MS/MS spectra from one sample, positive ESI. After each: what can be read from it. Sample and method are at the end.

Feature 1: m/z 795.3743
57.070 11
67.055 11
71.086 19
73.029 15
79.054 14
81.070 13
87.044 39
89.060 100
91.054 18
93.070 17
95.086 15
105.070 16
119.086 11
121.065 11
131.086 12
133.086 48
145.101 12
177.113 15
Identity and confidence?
Small ions: 145.101 C11H13+, 131.086 C10H11+, 121.065 C8H9O+, 119.086 C9H11+, 105.070 C8H9+, 95.086 C7H11+, 93.070 C7H9+, 91.054 C7H7+, 89.060 C4H9O2+, 87.044 C4H7O2+, 81.070 C6H9+, 79.054 C6H7+, 73.029 C3H5O2+, 71.086 C5H11+, 67.055 C5H7+, 57.070 C4H9+. No formula scored well. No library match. Eluted at 6.4 min.

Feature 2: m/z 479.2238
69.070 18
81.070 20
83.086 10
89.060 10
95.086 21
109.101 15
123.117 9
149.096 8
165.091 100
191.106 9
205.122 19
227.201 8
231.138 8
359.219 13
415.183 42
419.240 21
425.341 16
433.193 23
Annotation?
Small ions: 149.096 C10H13O+, 123.117 C9H15+, 109.101 C8H13+, 95.086 C7H11+, 89.060 C4H9O2+, 83.086 C6H11+, 81.070 C6H9+, 69.070 C5H9+. Tentative formulas, best first: C20H35N2O11+ (score 0.49, explains 91%). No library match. Eluted at 6.4 min.

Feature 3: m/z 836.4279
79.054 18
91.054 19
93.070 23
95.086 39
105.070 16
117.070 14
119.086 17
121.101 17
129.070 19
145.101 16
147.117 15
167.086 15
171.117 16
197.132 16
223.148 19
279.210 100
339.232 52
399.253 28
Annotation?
Small ions: 171.117 C13H15+, 147.117 C11H15+, 145.101 C11H13+, 129.070 C10H9+, 121.101 C9H13+, 119.086 C9H11+, 117.070 C9H9+, 105.070 C8H9+, 95.086 C7H11+, 93.070 C7H9+, 91.054 C7H7+, 79.054 C6H7+. No formula scored well. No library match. Eluted at 6.4 min.

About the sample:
Species: Homo sapiens
Mass spectrometer: Q Exactive
Study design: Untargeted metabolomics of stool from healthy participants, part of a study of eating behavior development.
Method: C18 RP-UHPLC, Q Exactive, positive mode
Extract: ethanol-water (9:1)
Clinical group: healthy
Material: stool
Project: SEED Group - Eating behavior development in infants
